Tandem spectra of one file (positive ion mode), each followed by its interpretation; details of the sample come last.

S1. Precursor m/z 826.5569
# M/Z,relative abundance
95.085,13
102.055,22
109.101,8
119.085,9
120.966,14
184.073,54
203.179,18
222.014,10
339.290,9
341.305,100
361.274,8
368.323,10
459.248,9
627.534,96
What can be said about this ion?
Likely formula C45H80NO10P ([M+H]+, ion C45H81NO10P+). Confidence 0.87. Retention 51.7 min.
Structure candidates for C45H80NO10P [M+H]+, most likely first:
CCCCCC=CCC=CCC=CCC=CCCCC(=O)OC(COC(=O)CCCCCCCCCCCCCCCCC)COP(=O)(O)OCCNCC(=O)O: 0.14
not listed: 0.86
Assigned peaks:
m/z 627.534 C41H71O4+
m/z 361.274 C23H37O3+
m/z 341.305 C21H41O3+
m/z 339.290 C21H39O3+
m/z 203.179 C15H23+
m/z 184.073 C5H15NO4P+
m/z 119.085 C9H11+
m/z 109.101 C8H13+
m/z 102.055 C4H8NO2+
m/z 95.085 C7H11+

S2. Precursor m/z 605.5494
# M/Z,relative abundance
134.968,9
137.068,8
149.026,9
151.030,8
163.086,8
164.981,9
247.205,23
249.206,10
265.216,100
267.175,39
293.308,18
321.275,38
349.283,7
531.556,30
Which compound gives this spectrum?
Best ion formula, uncertain: C39H73O4+. Confidence 0.77. Retention 52.0 min.
Assigned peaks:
m/z 265.216 C17H29O2+
m/z 249.206 C13H29O4+
m/z 247.205 C17H27O+

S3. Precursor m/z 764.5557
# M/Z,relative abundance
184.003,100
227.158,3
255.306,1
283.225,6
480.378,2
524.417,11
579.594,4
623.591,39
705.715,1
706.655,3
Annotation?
Tentatively the lipid PC O-36:6 (C44H78NO7P, [M+H]+). This scan alone may not settle the call. Confidence 0.67. Retention 52.2 min.

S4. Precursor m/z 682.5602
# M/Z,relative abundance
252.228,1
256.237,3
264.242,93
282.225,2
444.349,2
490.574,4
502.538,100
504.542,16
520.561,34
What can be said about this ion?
Reads as inorganic or metal-containing ion. Confidence 0.80. Retention 52.2 min.

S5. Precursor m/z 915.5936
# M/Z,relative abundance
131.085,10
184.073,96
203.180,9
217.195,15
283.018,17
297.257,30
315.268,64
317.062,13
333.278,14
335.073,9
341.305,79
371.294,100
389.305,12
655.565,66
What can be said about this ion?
Small ions: 131.085 C10H11+. Retention 52.5 min.

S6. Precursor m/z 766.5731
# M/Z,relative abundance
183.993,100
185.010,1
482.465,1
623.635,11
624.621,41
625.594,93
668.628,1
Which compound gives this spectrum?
Best ion formula, uncertain: C44H81NO7P+. This scan alone may not settle the call. Retention 52.8 min.

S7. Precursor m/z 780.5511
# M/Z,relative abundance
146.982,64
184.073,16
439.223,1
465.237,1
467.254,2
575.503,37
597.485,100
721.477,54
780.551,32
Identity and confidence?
Likely formula C42H80NO8P ([M+Na]+, ion C42H80NNaO8P+). Likely class: Glycerophospholipids. Confidence 0.83. Retention 52.8 min.
Assigned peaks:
m/z 780.551 C42H80NNaO8P+ (precursor)
m/z 721.477 C39H71NaO8P+ (C3H9N lost)
m/z 575.503 C37H67O4+
m/z 146.982 C2H5NaO4P+

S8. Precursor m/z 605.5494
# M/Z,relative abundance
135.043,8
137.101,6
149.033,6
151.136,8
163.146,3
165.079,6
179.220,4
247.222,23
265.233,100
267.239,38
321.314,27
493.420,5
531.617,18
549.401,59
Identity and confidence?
Best ion formula, uncertain: C39H73O4+. Much of the strong signal is not assigned to this ion. Retention 53.0 min.

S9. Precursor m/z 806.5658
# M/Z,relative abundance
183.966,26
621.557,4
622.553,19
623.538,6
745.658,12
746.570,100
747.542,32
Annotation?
Best ion formula, uncertain: C46H81NO8P+. This scan alone may not settle the call. Retention 53.0 min.

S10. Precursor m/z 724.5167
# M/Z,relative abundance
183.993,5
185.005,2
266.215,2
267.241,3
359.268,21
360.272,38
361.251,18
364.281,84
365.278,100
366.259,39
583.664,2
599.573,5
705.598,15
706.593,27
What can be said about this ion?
Best ion formula, uncertain: C41H73NO7P+. What was isolated is the M+2 isotope of that ion. Retention 53.2 min.

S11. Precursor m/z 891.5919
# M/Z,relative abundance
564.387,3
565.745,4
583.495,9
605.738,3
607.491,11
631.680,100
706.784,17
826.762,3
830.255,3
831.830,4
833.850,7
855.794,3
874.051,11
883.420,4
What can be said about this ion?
Best ion formula, uncertain: C47H88O13P+. This scan alone may not settle the call. Retention 53.4 min.

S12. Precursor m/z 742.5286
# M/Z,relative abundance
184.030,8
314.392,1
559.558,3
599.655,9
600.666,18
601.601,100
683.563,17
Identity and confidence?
Best ion formula, uncertain: C41H75NO8P+. What was isolated is the M+2 isotope of that ion. Retention 53.6 min.

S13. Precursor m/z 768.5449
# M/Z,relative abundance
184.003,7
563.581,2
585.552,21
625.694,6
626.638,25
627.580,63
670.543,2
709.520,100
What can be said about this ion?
Best ion formula, uncertain: C43H77NO8P+. What was isolated is the M+2 isotope of that ion. Retention 53.8 min.

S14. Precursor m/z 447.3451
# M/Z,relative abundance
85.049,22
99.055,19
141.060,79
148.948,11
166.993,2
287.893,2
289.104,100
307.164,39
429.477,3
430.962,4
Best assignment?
Best ion formula, uncertain: C28H47O4+. This scan alone may not settle the call. Much of the strong signal is not assigned to this ion. Retention 53.9 min.

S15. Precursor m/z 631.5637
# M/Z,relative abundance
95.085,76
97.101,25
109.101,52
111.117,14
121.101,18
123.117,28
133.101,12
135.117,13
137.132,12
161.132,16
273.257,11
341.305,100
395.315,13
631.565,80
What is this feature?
Likely formula C41H76O5 ([M+H-H2O]+, ion C41H75O4+). Likely class: Glycerolipids. Confidence 0.91. Retention 54.0 min.
Assigned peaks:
m/z 631.565 C41H75O4+ (precursor)
m/z 395.315 C24H43O4+
m/z 341.305 C21H41O3+
m/z 273.257 C20H33+
m/z 161.132 C12H17+
m/z 137.132 C10H17+
m/z 135.117 C10H15+
m/z 133.101 C10H13+
m/z 123.117 C9H15+
m/z 121.101 C9H13+
m/z 111.117 C8H15+
m/z 109.101 C8H13+
m/z 97.101 C7H13+
m/z 95.085 C7H11+

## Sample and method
Organism or sample type: Homo sapiens
Mass spectrometer: LTQ Orbitrap Velos
Sample metadata: method: lipidomics, positive mode; material: Calu-3 2B4 cells; time: 3 hours; treatment: icMERS-CoV infection
Project: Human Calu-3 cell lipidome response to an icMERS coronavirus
